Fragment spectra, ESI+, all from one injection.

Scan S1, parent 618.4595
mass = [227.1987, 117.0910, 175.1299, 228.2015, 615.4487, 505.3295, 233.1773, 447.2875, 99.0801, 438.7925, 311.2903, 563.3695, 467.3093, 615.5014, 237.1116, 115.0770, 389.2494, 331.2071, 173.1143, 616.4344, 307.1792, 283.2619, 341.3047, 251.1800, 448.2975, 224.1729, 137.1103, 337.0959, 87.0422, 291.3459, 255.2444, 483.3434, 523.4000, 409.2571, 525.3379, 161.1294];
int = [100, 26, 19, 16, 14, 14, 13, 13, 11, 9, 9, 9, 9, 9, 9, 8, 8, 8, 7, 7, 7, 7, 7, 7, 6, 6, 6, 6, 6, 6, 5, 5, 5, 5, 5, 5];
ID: Small ions: 117.0910 C6H13O2+, 99.0801 C6H11O+. Observed at 11.4 min.

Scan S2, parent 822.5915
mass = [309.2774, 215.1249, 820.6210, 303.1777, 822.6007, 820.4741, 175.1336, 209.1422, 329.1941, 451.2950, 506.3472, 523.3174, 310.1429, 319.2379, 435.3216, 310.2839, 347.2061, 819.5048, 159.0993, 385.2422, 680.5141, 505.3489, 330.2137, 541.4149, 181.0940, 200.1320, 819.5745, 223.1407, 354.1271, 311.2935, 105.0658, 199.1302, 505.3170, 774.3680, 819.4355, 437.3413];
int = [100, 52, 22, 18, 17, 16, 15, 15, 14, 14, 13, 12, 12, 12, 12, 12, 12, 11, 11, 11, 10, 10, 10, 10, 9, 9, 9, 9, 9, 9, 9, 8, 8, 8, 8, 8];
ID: Small ions: 105.0658 C3H9N2O2+. Observed at 9.4 min.

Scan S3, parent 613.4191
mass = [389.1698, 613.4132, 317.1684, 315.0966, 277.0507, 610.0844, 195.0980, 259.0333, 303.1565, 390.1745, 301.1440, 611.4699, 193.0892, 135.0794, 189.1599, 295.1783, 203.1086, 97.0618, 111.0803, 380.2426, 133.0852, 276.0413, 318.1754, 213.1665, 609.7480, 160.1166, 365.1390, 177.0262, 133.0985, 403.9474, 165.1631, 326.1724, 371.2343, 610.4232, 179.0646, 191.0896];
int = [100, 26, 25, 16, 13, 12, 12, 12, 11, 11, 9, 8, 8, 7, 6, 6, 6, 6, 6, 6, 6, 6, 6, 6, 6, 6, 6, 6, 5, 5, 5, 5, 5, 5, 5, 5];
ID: Small ions: 165.1631 C12H21+, 111.0803 C7H11O+. Observed at 11.3 min.

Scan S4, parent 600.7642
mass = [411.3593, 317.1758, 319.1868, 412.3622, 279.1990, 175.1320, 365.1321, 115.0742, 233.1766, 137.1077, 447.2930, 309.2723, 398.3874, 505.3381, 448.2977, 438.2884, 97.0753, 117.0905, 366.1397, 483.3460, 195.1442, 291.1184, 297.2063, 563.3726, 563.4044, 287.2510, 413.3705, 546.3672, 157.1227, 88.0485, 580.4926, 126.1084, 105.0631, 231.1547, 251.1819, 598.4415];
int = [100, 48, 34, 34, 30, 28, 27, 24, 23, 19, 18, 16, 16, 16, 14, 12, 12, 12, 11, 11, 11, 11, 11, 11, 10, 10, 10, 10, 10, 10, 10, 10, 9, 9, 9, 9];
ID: Small ions: 157.1227 C9H17O2+, 137.1077 C8H13N2+, 97.0753 C5H9N2+. Observed at 11.0 min.

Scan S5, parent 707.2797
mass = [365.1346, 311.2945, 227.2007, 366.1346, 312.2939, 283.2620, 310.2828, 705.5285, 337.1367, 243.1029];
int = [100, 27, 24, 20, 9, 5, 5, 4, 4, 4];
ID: Best ion formula, uncertain: C40H44NaO10+. Observed at 11.5 min.
Fragment ions: 227.2007: C14H27O2+; 365.1346: C20H22NaO5+

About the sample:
Organism: Homo sapiens
Mass spectrometer: maXis
Study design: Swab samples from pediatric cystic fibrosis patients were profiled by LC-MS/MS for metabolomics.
Clinical group: pediatric cystic fibrosis
Method: maXis LC-MS/MS
Dataset: Pediatric CF samples
Tags: Cystic fibrosis, pediatric
MassIVE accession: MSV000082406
